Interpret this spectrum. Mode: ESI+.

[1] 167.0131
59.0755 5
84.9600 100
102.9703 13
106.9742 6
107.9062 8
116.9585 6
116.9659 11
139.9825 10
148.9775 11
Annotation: Likely inorganic or metal-containing ion. RT = 5 s

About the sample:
Sample origin: Pseudomonas psychrophila
MS platform: Q Exactive
Preparation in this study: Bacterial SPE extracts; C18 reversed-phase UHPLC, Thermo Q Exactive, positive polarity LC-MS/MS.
Method: C18 RP, positive, Q Exactive
Study: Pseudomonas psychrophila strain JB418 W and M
Tags: bacteria, cheese culture
